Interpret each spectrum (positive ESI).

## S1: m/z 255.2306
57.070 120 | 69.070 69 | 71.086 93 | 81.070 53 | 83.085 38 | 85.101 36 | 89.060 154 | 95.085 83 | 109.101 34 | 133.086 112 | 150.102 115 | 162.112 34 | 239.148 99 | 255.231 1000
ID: Small ions: 109.101 C8H13+, 95.085 C7H11+, 89.060 C4H9O2+, 85.101 C6H13+, 83.085 C6H11+, 81.070 C6H9+, 71.086 C5H11+, 69.070 C5H9+, 57.070 C4H9+. Commonly read as 89.060 (polyethylene glycol unit), though other structures fit. Elutes at 7.3 min.

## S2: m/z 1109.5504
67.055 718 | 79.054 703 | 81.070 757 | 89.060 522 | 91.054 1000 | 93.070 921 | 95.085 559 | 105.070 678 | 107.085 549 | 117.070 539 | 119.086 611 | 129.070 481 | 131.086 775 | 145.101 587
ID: Small ions: 145.101 C11H13+, 131.086 C10H11+, 129.070 C10H9+, 119.086 C9H11+, 117.070 C9H9+, 107.085 C8H11+, 105.070 C8H9+, 95.085 C7H11+, 93.070 C7H9+, 91.054 C7H7+, 89.060 C4H9O2+, 81.070 C6H9+, 79.054 C6H7+, 67.055 C5H7+. Commonly read as 91.054 (benzyl or tropylium), 89.060 (polyethylene glycol unit), though other structures fit. Elutes at 7.3 min.

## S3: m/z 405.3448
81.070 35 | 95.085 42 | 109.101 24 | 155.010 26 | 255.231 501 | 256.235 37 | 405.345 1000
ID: Tentative composition C23H46N2NaO2+. This ion alone may not settle the call. Elutes at 7.4 min.
Peak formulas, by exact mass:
  81.070: C6H9+
  95.085: C7H11+
  109.101: C8H13+
  255.231: C16H31O2+ (loss of C7H15N2Na)
  405.345: C23H46N2NaO2+ precursor

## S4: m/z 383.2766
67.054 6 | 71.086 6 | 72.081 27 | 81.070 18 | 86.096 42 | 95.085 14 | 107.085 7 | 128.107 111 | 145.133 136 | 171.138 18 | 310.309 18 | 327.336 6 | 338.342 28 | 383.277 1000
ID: Small ions: 145.133 C7H17N2O+, 128.107 C7H14NO+, 107.085 C8H11+, 95.085 C7H11+, 86.096 C5H12N+, 81.070 C6H9+, 72.081 C4H10N+. Commonly read as 86.096 (leucine or isoleucine immonium), though other structures fit. Ranked ion formulas (unconfirmed): C18H35N6O3+ (score 0.17, explains 83%). Elutes at 7.4 min.

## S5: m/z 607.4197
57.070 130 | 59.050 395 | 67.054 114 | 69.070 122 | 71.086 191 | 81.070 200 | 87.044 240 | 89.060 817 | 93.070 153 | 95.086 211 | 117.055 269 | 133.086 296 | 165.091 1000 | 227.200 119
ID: Ranked ion formulas (unconfirmed): C35H59O8+ (score 0.85, explains 97%). If right, neutral C35H58O8, [M+H]+. Assuming C35H59O8+: assigned ions: 227.200 C14H27O2+, 165.091 C10H13O2+, 117.055 C5H9O3+, 95.086 C7H11+, 93.070 C7H9+, 87.044 C4H7O2+, 81.070 C6H9+, 71.086 C5H11+, 69.070 C5H9+, 67.054 C5H7+, 59.050 C3H7O+, 57.070 C4H9+. Elutes at 7.4 min.

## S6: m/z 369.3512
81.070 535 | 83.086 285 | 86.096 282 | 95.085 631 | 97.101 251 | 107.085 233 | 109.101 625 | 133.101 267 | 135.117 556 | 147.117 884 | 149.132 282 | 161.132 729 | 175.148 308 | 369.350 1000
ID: Small ions: 161.132 C12H17+, 149.132 C11H17+, 147.117 C11H15+, 135.117 C10H15+, 109.101 C8H13+, 107.085 C8H11+, 97.101 C7H13+, 95.085 C7H11+, 86.096 C5H12N+, 83.086 C6H11+, 81.070 C6H9+. Commonly read as 86.096 (leucine or isoleucine immonium), though other structures fit. Elutes at 7.4 min.

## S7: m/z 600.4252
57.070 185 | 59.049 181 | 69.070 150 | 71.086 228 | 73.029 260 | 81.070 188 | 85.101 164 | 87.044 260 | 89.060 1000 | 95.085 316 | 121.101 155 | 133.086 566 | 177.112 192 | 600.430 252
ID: Tentative composition C36H58NO6+. Elutes at 7.5 min.
Peak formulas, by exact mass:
  57.070: C4H9+
  59.049: C3H7O+
  69.070: C5H9+
  71.086: C5H11+
  73.029: C3H5O2+
  81.070: C6H9+
  85.101: C6H13+
  87.044: C4H7O2+
  95.085: C7H11+
  121.101: C9H13+
  600.430: C36H58NO6+ precursor

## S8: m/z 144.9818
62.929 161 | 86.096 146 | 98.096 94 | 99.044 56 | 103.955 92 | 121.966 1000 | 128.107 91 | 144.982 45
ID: Reads as inorganic or metal-containing ion. Elutes at 7.6 min.

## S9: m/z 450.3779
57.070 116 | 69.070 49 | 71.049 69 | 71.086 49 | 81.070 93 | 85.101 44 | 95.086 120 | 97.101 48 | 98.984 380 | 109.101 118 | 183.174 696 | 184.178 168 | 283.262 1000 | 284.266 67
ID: The ion is C24H52NO6+. Some main peaks are unassigned, so the spectrum may be mixed. Elutes at 8.1 min.

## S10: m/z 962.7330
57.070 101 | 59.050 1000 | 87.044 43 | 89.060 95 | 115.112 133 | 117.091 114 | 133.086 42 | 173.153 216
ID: Small ions: 173.153 C10H21O2+, 117.091 C6H13O2+, 115.112 C7H15O+, 89.060 C4H9O2+, 59.050 C3H7O+, 57.070 C4H9+. Elutes at 8.2 min.

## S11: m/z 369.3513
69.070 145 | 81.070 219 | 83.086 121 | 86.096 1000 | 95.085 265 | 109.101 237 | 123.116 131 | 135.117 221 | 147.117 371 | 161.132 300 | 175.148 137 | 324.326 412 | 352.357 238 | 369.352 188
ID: Small ions: 161.132 C12H17+, 147.117 C11H15+, 135.117 C10H15+, 123.116 C9H15+, 109.101 C8H13+, 95.085 C7H11+, 86.096 C5H12N+, 83.086 C6H11+, 81.070 C6H9+, 69.070 C5H9+. Commonly read as 86.096 (leucine or isoleucine immonium), though other structures fit. Elutes at 8.3 min.

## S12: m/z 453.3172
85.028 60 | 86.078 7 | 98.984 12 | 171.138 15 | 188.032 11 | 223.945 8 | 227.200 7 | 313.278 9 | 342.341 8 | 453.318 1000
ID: Small ions: 171.138 C10H19O2+, 85.028 C4H5O2+. Elutes at 8.5 min.

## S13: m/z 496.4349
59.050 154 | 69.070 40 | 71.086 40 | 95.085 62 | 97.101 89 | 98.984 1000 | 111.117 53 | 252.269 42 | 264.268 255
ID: The ion is C30H58NO4+. A better scan would help confirm this. Some main peaks are unassigned, so the spectrum may be mixed. Elutes at 8.6 min.

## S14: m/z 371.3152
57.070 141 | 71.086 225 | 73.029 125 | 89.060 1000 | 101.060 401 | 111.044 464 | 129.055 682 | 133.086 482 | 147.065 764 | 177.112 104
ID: [M+H]+ of C22H42O4, probably Di(2-ethylhexyl) adipate, CCCCC(CC)COC(=O)CCCCC(=O)OCC(CC)CCCC. Likely class: Fatty Acyls. Elutes at 8.8 min.
Chance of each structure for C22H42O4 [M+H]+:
  Di(2-ethylhexyl) adipate, CCCCC(CC)COC(=O)CCCCC(=O)OCC(CC)CCCC 0.85
  not listed 0.15
Peak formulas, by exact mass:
  57.070: C4H9+
  71.086: C5H11+
  73.029: C3H5O2+
  101.060: C5H9O2+
  111.044: C6H7O2+
  129.055: C6H9O3+
  147.065: C6H11O4+

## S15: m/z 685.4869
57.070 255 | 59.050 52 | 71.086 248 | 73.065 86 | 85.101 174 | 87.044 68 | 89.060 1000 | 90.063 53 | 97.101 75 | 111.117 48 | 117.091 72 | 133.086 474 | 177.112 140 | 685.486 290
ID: C36H70NaO10+; most likely C36H70O10 as [M+Na]+. No structure assigned. This ion alone may not settle the call. Elutes at 8.8 min.
Peak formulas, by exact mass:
  57.070: C4H9+
  59.050: C3H7O+
  71.086: C5H11+
  73.065: C4H9O+
  85.101: C6H13+
  87.044: C4H7O2+
  97.101: C7H13+
  111.117: C8H15+
  117.091: C6H13O2+
  685.486: C36H70NaO10+ precursor

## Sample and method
Source: Homo sapiens
Acquired on: Q Exactive
Study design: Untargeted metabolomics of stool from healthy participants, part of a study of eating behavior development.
Extract: ethanol-water (9:1)
Method: C18 RP-UHPLC, Q Exactive, positive mode
Material: stool
Clinical group: healthy
Project: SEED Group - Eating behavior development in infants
